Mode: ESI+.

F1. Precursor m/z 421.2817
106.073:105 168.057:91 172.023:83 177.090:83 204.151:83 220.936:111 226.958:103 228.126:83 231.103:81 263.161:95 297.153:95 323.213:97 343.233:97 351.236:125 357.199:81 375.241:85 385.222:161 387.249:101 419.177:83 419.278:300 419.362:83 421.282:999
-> Best ion formula, uncertain: C25H38N2NaO2+. This ion alone may not settle the call. Retention 7.1 min.

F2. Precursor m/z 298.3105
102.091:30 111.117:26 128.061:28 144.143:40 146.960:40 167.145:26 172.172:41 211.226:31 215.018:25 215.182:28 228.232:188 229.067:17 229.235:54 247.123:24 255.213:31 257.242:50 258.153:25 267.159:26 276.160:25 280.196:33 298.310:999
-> Composition C19H40NO+; not identified further. Retention 9.0 min.

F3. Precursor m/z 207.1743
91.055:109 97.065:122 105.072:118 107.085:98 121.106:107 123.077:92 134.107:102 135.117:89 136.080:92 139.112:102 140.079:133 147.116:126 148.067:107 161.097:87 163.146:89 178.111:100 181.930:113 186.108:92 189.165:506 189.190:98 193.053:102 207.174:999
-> Composition C14H23O+; not identified further. Retention 7.8 min.

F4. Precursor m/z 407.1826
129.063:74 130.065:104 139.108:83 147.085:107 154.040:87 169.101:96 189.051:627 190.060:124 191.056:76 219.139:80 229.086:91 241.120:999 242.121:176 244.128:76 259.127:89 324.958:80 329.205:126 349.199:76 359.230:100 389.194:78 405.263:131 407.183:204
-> C23H28NaO5+; most likely C23H28O5 as [M+Na]+. No structure assigned. Retention 7.5 min.
Annotated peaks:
- m/z 139.108 C7H16NaO+
- m/z 169.101 C13H13+
- m/z 189.051 C9H10NaO3+
- m/z 219.139 C14H19O2+
- m/z 229.086 C14H13O3+
- m/z 259.127 C14H20NaO3+
- m/z 407.183 C23H28NaO5+ precursor

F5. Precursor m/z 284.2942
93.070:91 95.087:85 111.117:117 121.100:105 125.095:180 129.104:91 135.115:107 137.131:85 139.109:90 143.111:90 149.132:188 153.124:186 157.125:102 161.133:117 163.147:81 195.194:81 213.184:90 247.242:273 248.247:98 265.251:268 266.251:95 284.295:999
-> Best ion formula, uncertain: C18H38NO+. This scan alone may not settle the call. Retention 9.2 min.

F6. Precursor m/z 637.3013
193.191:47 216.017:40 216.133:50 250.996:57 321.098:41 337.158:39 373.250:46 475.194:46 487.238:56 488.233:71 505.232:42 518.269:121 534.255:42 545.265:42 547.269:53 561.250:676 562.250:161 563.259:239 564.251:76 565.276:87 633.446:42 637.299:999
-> Best ion formula, uncertain: C33H51O8P2+. This scan alone may not settle the call. Retention 8.5 min.
Annotated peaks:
- m/z 547.269 C30H45O5P2+ loss of C3H6O3
- m/z 561.250 C30H43O6P2+ loss of C3H8O2
- m/z 637.299 C33H51O8P2+ precursor
Structure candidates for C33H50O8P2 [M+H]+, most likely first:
- CC(C)(C)c1ccc(OP2(=O)OCC3(CO2)COP(=O)(Oc2ccc(C(C)(C)C)cc2C(C)(C)C)OC3)c(C(C)(C)C)c1: 26%
- other: 74%

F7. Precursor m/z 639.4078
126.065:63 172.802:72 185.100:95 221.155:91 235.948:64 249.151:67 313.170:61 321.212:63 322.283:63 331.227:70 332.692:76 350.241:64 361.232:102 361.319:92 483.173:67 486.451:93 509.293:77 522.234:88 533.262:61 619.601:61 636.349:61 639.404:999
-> Best ion formula, uncertain: C33H60NaO10+. This ion alone may not settle the call. Retention 6.8 min.

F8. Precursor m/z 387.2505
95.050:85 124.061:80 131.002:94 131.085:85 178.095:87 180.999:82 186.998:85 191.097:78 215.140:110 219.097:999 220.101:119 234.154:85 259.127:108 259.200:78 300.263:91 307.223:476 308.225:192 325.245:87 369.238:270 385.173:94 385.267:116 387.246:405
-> Best ion formula, uncertain: C22H36NaO4+. Retention 8.4 min.
Annotated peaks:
- m/z 95.050 C6H7O+
- m/z 215.140 C13H20NaO+
- m/z 219.097 C11H16NaO3+
- m/z 369.238 C22H34NaO3+ loss of H2O
- m/z 387.246 C22H36NaO4+ precursor
Structure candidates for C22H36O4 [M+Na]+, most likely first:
- Ciprostene (calcium salt), CCCCCC(O)C=CC1C(O)CC2(C)CC(=CCCCC(=O)O)CC12: 22%
- other: 78%

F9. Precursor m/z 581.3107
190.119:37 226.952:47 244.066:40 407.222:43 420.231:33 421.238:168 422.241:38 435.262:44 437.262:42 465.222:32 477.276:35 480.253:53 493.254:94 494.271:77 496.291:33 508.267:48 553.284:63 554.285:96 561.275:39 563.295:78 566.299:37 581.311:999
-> C35H41N4O4+; most likely C35H40N4O4 as [M+H]+. No structure assigned. This scan alone may not settle the call. Retention 7.7 min.
Annotated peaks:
- m/z 190.119 C7H16N3O3+
- m/z 435.262 C27H35N2O3+
- m/z 437.262 C30H33N2O+
- m/z 465.222 C30H29N2O3+
- m/z 480.253 C32H34NO3+
- m/z 494.271 C33H36NO3+ loss of C2H5N3O
- m/z 496.291 C32H38N3O2+ loss of C3H3NO2
- m/z 553.284 C33H37N4O4+ loss of C2H4
- m/z 563.295 C35H39N4O3+ loss of H2O
- m/z 581.311 C35H41N4O4+ precursor

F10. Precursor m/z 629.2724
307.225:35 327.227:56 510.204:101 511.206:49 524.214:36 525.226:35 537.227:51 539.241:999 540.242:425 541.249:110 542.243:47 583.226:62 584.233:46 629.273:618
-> C36H38N4NaO5+; most likely C36H38N4O5 as [M+Na]+. No structure assigned. Retention 9.2 min.
Annotated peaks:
- m/z 583.226 C34H32N4NaO4+ loss of C2H6O
- m/z 629.273 C36H38N4NaO5+ precursor

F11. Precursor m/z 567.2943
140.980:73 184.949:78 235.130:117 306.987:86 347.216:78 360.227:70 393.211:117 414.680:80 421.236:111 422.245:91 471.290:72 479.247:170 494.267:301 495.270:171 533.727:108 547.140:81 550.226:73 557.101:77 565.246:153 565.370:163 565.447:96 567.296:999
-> Best ion formula, uncertain: C34H39N4O4+. This scan alone may not settle the call. Retention 7.2 min.
Annotated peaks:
- m/z 360.227 C20H30N3O3+
- m/z 393.211 C26H25N4+
- m/z 471.290 C32H39O3+ loss of C2N4O
- m/z 479.247 C30H31N4O2+ loss of C4H8O2
- m/z 494.267 C33H36NO3+ loss of CH3N3O
- m/z 495.270 C31H35N4O2+ loss of C3H4O2
- m/z 567.296 C34H39N4O4+ precursor

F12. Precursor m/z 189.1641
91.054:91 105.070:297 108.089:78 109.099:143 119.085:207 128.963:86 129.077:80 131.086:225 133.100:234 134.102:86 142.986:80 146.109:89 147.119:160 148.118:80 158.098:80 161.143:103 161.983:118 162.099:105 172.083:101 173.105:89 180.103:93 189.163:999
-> Composition C14H21+; not identified further. Retention 8.3 min.

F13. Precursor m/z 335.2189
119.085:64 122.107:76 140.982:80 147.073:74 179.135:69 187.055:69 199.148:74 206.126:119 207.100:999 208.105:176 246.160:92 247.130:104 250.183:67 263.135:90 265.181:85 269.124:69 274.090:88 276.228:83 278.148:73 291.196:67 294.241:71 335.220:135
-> C18H32NaO4+; most likely C18H32O4 as [M+Na]+. No structure assigned. This scan alone may not settle the call. Retention 6.4 min.
Annotated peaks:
- m/z 199.148 C15H19+
- m/z 207.100 C10H16NaO3+
- m/z 247.130 C13H20NaO3+ loss of C5H12O
- m/z 265.181 C16H25O3+ loss of C2H7NaO
- m/z 335.220 C18H32NaO4+ precursor

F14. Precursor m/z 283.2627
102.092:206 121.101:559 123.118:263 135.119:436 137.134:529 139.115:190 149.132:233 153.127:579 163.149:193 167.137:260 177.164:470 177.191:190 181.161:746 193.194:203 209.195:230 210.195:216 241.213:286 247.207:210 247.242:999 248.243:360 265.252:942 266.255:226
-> Composition C18H35O2+; not identified further. Retention 9.2 min.

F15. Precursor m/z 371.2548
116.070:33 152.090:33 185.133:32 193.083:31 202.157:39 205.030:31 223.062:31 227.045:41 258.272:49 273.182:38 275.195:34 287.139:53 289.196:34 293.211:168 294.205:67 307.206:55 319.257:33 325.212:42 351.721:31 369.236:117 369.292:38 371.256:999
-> Best ion formula, uncertain: C24H35O3+. This scan alone may not settle the call. Retention 8.0 min.

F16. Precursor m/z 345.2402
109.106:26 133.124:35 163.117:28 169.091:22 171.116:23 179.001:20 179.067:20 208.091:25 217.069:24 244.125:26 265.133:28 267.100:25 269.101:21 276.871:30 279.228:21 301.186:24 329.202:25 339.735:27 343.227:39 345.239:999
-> Best ion formula, uncertain: C22H33O3+. This scan alone may not settle the call. Retention 7.5 min.

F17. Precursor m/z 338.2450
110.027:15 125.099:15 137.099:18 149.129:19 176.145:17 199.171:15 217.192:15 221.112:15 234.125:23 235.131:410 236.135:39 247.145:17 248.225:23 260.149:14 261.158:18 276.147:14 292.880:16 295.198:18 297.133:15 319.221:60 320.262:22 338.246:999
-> Best ion formula, uncertain: C21H33NNaO+. This ion alone may not settle the call. Retention 7.8 min.
Annotated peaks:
- m/z 176.145 C12H18N+
- m/z 338.246 C21H33NNaO+ precursor

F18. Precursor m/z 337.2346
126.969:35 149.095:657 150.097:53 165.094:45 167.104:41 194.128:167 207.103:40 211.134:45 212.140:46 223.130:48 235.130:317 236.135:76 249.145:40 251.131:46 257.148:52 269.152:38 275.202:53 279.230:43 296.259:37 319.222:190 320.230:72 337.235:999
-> C18H34NaO4+; most likely C18H34O4 as [M+Na]+. No structure assigned. This scan alone may not settle the call. Retention 6.8 min.
Annotated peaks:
- m/z 167.104 C8H16NaO2+
- m/z 211.134 C12H19O3+
- m/z 223.130 C11H20NaO3+
- m/z 235.130 C12H20NaO3+
- m/z 249.145 C13H22NaO3+ loss of C5H12O
- m/z 319.222 C18H32NaO3+ loss of H2O
- m/z 337.235 C18H34NaO4+ precursor

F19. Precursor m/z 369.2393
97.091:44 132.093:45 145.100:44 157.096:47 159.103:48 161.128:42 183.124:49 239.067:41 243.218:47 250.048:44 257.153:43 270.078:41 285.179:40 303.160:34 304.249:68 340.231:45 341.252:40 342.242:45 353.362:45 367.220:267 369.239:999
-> Composition C22H34NaO3+; not identified further. This scan alone may not settle the call. Retention 7.7 min.

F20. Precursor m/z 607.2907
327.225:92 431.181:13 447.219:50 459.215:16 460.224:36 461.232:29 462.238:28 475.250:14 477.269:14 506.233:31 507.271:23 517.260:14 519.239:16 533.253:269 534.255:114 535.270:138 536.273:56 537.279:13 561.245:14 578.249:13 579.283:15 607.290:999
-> Best ion formula, uncertain: C36H39N4O5+. This ion alone may not settle the call. Retention 9.2 min.
Annotated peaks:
- m/z 475.250 C31H31N4O+
- m/z 506.233 C33H32NO4+
- m/z 507.271 C32H35N4O2+
- m/z 517.260 C33H33N4O2+ loss of C3H6O3
- m/z 519.239 C32H31N4O3+ loss of C4H8O2
- m/z 533.253 C33H33N4O3+ loss of C3H6O2
- m/z 535.270 C33H35N4O3+ loss of C3H4O2
- m/z 561.245 C34H33N4O4+ loss of C2H6O
- m/z 607.290 C36H39N4O5+ precursor

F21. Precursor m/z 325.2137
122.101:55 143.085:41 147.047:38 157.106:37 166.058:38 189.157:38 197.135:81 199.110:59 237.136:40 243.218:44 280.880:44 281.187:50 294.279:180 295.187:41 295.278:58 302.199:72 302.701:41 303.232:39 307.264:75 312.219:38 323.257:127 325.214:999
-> Composition C20H30NaO2+; not identified further. This ion alone may not settle the call. Retention 7.9 min.

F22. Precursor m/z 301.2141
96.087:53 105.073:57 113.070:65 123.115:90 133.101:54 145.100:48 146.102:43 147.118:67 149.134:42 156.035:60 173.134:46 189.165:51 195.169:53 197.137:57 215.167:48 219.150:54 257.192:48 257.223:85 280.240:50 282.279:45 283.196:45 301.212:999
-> Best ion formula, uncertain: C18H30NaO2+. This ion alone may not settle the call. Retention 7.9 min.

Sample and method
Species: Cyanobacteria
Instrument: maXis
Preparation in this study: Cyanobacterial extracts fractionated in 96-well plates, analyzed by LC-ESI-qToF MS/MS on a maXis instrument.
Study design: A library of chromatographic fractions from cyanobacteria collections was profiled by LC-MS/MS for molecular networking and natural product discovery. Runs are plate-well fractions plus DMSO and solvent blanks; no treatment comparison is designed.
Method: LC-ESI-qToF MS/MS, maXis
Data set: Cyanobacteria
